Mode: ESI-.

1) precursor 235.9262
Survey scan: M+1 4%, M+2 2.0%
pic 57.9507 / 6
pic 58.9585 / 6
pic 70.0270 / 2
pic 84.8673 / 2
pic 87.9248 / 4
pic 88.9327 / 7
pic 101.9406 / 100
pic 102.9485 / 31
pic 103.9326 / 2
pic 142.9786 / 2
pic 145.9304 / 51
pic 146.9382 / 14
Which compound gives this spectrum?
Likely inorganic or metal-containing ion. It comes off at 4.1 min. Energy setting: 35.

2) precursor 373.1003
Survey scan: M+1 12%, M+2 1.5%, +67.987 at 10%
pic 82.0406 / 7 C3H4N3-
pic 88.0399 / 9 C3H6NO2-
pic 108.0197 / 5 C4H2N3O-
pic 114.0191 / 11 C4H4NO3-
pic 115.0032 / 15 C4H3O4-
pic 125.0465 / 100 C4H5N4O-
pic 126.0305 / 14 C4H4N3O2-
pic 129.9967 / 5
pic 132.0300 / 33 C4H6NO4-
pic 132.0346 / 7
pic 148.9819 / 4
pic 158.0089 / 6 C5H4NO5-
pic 197.0677 / 5 C7H9N4O3-
pic 216.8165 / 4
pic 223.0466 / 27
pic 241.0573 / 31 C8H9N4O5-
pic 335.6594 / 5
pic 373.1004 / 29 precursor
Identity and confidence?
Tentatively Nc1c(C(=O)NC(CC(=O)O)C(=O)O)ncn1C1OC(CO)C(O)C1O (C13H18N4O9, [M-H]-). Class: Purine nucleosides. It comes off at 4.1 min. Energy setting: 35.
Ranked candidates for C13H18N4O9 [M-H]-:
Nc1c(C(=O)NC(CC(=O)O)C(=O)O)ncn1C1OC(CO)C(O)C1O 0.56
not listed 0.44

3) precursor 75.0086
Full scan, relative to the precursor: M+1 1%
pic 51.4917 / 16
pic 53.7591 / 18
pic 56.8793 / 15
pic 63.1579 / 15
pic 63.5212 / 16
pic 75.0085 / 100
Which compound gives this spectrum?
Ion formula C2H3O3-; adduct and structure open. This scan alone may not settle the call. It comes off at 4.1 min. Energy setting: 35.

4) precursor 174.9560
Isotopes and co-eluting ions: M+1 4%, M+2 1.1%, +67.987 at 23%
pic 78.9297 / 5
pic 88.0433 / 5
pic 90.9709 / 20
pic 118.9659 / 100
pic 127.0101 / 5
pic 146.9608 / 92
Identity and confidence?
Likely calcium adduct ion: CaC3H3O6-. It comes off at 4.1 min. Energy setting: 35.

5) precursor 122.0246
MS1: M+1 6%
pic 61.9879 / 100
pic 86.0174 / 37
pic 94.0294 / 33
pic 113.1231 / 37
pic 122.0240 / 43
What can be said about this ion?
Tentative composition C6H4NO2-. This scan alone may not settle the call. Some main peaks are unassigned, so the spectrum may be mixed. It comes off at 4.1 min. Energy setting: 35.

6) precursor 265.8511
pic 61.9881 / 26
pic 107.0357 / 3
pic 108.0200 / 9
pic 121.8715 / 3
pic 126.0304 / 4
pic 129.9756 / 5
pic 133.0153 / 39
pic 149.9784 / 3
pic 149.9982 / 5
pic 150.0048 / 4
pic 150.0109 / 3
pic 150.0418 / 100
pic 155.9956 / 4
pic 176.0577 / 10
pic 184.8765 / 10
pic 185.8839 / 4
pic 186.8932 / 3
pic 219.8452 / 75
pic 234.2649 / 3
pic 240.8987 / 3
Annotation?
Likely inorganic or metal-containing ion. This scan alone may not settle the call. The spectrum may be mixed. It comes off at 4.1 min. Energy setting: 35.

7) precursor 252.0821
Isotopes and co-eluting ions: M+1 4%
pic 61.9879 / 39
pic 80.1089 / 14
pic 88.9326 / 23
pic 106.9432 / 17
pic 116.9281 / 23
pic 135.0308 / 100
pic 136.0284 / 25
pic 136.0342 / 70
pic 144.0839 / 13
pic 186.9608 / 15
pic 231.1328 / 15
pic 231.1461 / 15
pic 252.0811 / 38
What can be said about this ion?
Ion formula C10H11N4O4-; adduct and structure open. What was isolated is the M+1 isotope of that ion. It comes off at 4.1 min. Energy setting: 35.

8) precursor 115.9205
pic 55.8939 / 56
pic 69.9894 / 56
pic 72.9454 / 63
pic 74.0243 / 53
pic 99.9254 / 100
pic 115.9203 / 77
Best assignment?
Likely inorganic or metal-containing ion. It comes off at 4.1 min. Energy setting: 35.

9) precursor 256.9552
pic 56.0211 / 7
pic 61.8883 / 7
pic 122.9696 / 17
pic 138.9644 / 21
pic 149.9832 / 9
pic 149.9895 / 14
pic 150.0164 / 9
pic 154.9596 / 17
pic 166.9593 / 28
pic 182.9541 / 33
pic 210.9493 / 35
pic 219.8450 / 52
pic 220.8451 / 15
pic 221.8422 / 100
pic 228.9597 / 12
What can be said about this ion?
Likely inorganic or metal-containing ion. The spectrum may be mixed. It comes off at 4.1 min. Energy setting: 35.

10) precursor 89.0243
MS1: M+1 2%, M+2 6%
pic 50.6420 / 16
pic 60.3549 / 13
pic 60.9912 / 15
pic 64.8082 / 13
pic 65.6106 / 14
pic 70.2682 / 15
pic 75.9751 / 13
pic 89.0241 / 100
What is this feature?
Tentative composition C3H5O3-. This scan alone may not settle the call. It comes off at 4.2 min. Energy setting: 35.

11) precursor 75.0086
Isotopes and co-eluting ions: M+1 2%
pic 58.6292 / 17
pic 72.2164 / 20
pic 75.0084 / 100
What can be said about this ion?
Ion formula C2H3O3-; adduct and structure open. This scan alone may not settle the call. It comes off at 4.2 min. Energy setting: 35.

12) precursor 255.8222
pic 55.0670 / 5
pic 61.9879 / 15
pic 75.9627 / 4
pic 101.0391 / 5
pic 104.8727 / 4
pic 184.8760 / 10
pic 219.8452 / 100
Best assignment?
Likely inorganic or metal-containing ion. This scan alone may not settle the call. It comes off at 4.2 min. Energy setting: 35.

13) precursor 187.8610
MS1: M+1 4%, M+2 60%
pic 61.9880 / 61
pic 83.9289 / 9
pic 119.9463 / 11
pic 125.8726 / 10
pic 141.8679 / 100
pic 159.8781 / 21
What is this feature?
Likely inorganic or metal-containing ion. This scan alone may not settle the call. It comes off at 4.2 min. Energy setting: 35.

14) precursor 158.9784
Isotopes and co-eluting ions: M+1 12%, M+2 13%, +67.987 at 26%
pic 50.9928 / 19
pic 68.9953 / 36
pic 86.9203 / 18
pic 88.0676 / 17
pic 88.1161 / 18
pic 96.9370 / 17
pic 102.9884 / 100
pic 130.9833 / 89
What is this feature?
Likely magnesium adduct ion: MgC3H3O6-. This scan alone may not settle the call. It comes off at 4.2 min. Energy setting: 35.

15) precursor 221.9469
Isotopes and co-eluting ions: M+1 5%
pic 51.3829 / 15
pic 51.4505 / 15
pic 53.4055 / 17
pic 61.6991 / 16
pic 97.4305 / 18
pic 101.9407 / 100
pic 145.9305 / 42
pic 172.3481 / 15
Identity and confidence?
Likely inorganic or metal-containing ion. This scan alone may not settle the call. It comes off at 4.2 min. Energy setting: 35.

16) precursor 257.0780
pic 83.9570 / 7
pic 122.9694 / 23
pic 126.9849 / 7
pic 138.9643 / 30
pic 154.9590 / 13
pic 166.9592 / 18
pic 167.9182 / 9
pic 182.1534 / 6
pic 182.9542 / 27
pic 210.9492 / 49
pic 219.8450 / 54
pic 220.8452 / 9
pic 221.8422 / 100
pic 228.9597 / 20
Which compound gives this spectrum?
Likely inorganic or metal-containing ion. The spectrum may be mixed. It comes off at 4.2 min. Energy setting: 35.

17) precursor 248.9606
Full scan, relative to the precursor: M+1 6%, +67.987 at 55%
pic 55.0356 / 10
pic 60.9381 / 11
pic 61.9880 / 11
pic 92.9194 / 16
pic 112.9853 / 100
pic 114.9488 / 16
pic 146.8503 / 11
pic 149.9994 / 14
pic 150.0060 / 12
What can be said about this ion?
Likely inorganic or metal-containing ion. It comes off at 4.2 min. Energy setting: 35.

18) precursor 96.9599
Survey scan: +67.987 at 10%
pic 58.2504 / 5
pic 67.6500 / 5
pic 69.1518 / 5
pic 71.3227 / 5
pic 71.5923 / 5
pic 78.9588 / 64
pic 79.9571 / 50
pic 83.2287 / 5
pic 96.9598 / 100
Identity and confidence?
Likely inorganic or metal-containing ion. This scan alone may not settle the call. It comes off at 4.2 min. Energy setting: 35.

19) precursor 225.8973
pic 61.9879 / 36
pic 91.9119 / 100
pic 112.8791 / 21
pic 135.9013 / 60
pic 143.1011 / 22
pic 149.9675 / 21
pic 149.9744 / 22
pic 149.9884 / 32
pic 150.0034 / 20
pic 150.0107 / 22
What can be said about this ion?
Likely inorganic or metal-containing ion. It comes off at 4.2 min. Energy setting: 35.

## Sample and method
Organism or sample type: Vibrio cholerae
MS platform: Thermo Fusion Orbitrap
Sample metadata: method: rp neg; material: bacterial cells; strain: N16961 background; sample source: Bacterial origin; factor: mutanat
Study: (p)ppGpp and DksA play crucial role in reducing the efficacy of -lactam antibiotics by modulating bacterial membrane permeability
